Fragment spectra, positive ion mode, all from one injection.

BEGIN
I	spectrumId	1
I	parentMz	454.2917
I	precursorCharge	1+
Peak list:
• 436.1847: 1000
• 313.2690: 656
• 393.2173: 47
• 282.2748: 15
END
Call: Best ion formula, uncertain: C21H45NO7P+. Some main peaks are unassigned, so the spectrum may be mixed. Eluted at 5021 s. Collision energy 35.

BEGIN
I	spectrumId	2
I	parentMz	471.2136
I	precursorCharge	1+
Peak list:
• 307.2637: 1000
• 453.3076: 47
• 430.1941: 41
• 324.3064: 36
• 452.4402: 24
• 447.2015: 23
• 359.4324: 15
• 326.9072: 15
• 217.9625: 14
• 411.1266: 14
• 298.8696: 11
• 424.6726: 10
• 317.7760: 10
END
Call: Ranked ion formulas (unconfirmed): C23H36O8P+ 0.22. Eluted at 5009 s. Collision energy 35.

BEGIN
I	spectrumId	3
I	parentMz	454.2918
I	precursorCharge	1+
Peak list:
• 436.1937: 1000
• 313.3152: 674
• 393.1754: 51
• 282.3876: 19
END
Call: Best ion formula, uncertain: C21H45NO7P+. A better scan would help confirm this. Some main peaks are unassigned, so the spectrum may be mixed. Eluted at 5024 s. Collision energy 35.

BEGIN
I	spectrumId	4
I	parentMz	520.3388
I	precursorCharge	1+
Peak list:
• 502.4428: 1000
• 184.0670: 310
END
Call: Best ion formula, uncertain: C26H51NO7P+. A better scan would help confirm this. Some main peaks are unassigned, so the spectrum may be mixed. Eluted at 5013 s. Collision energy 35.

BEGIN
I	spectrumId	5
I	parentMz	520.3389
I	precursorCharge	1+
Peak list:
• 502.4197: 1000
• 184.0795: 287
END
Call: Best ion formula, uncertain: C26H51NO7P+. Some main peaks are unassigned, so the spectrum may be mixed. Eluted at 5018 s. Collision energy 35.

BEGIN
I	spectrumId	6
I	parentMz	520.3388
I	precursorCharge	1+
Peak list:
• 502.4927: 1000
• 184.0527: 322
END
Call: Best ion formula, uncertain: C26H51NO7P+. A better scan would help confirm this. Some main peaks are unassigned, so the spectrum may be mixed. Eluted at 5015 s. Collision energy 35.

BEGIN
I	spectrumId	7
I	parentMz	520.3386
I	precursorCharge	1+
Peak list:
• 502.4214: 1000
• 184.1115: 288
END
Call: Best ion formula, uncertain: C26H51NO7P+. A better scan would help confirm this. Some main peaks are unassigned, so the spectrum may be mixed. Eluted at 5005 s. Collision energy 35.

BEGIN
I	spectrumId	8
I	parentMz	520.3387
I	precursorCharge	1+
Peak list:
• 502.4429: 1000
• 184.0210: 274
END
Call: Best ion formula, uncertain: C26H51NO7P+. A better scan would help confirm this. Some main peaks are unassigned, so the spectrum may be mixed. Eluted at 4997 s. Collision energy 35.

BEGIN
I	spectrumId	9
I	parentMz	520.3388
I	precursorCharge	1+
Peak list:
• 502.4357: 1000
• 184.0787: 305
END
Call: Best ion formula, uncertain: C26H51NO7P+. A better scan would help confirm this. Some main peaks are unassigned, so the spectrum may be mixed. Eluted at 5000 s. Collision energy 35.

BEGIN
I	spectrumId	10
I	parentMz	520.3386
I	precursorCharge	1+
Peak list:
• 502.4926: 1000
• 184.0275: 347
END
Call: Best ion formula, uncertain: C26H51NO7P+. A better scan would help confirm this. Some main peaks are unassigned, so the spectrum may be mixed. Eluted at 4998 s. Collision energy 35.

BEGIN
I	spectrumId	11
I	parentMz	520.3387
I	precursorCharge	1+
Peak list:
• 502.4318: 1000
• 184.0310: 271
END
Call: Best ion formula, uncertain: C26H51NO7P+. Some main peaks are unassigned, so the spectrum may be mixed. Eluted at 4992 s. Collision energy 35.

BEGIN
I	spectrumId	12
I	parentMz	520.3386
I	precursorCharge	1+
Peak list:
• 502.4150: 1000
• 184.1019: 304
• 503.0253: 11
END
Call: Best ion formula, uncertain: C26H51NO7P+. Some main peaks are unassigned, so the spectrum may be mixed. Eluted at 5003 s. Collision energy 35.

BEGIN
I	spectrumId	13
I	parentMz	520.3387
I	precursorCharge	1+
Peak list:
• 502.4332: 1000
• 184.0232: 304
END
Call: Best ion formula, uncertain: C26H51NO7P+. Some main peaks are unassigned, so the spectrum may be mixed. Eluted at 4994 s. Collision energy 35.

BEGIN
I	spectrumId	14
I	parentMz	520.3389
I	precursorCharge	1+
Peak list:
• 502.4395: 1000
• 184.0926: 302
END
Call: Best ion formula, uncertain: C26H51NO7P+. A better scan would help confirm this. Some main peaks are unassigned, so the spectrum may be mixed. Eluted at 5016 s. Collision energy 35.

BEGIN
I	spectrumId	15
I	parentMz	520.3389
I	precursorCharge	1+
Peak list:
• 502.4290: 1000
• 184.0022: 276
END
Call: Best ion formula, uncertain: C26H51NO7P+. Some main peaks are unassigned, so the spectrum may be mixed. Eluted at 4995 s. Collision energy 35.

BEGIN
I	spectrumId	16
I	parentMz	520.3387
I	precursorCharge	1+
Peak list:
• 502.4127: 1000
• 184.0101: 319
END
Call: Best ion formula, uncertain: C26H51NO7P+. A better scan would help confirm this. Some main peaks are unassigned, so the spectrum may be mixed. Eluted at 4991 s. Collision energy 35.

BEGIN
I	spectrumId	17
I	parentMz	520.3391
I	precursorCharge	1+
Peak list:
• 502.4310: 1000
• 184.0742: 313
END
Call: Best ion formula, uncertain: C26H51NO7P+. A better scan would help confirm this. Some main peaks are unassigned, so the spectrum may be mixed. Eluted at 5019 s. Collision energy 35.

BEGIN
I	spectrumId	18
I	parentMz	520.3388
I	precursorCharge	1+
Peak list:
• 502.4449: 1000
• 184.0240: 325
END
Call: Best ion formula, uncertain: C26H51NO7P+. A better scan would help confirm this. Some main peaks are unassigned, so the spectrum may be mixed. Eluted at 5011 s. Collision energy 35.

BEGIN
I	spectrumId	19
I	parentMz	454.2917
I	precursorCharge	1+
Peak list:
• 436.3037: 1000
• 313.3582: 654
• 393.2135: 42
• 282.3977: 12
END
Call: Best ion formula, uncertain: C21H45NO7P+. A better scan would help confirm this. Some main peaks are unassigned, so the spectrum may be mixed. Eluted at 5023 s. Collision energy 35.

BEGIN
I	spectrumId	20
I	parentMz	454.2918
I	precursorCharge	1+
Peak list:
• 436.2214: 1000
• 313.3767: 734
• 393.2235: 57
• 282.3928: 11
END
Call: Best ion formula, uncertain: C21H45NO7P+. A better scan would help confirm this. Some main peaks are unassigned, so the spectrum may be mixed. Eluted at 5019 s. Collision energy 35.

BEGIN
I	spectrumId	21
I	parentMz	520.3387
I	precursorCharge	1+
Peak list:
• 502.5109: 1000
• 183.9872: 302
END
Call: Best ion formula, uncertain: C26H51NO7P+. A better scan would help confirm this. Some main peaks are unassigned, so the spectrum may be mixed. Eluted at 5010 s. Collision energy 35.

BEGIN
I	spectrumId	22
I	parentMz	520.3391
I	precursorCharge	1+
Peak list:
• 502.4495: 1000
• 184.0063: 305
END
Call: Best ion formula, uncertain: C26H51NO7P+. A better scan would help confirm this. Some main peaks are unassigned, so the spectrum may be mixed. Eluted at 5023 s. Collision energy 35.

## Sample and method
Listed for the study as a whole: Petroselinum crispum, blank sample
Mass spectrometer: LTQ-FT (Thermo Fisher Scientific)
This injection: treatment: cultivation shelf grown, 34S labeled; cultivar: Paramount; tissue: shoot
Dataset: LC-MS analysis of parsley
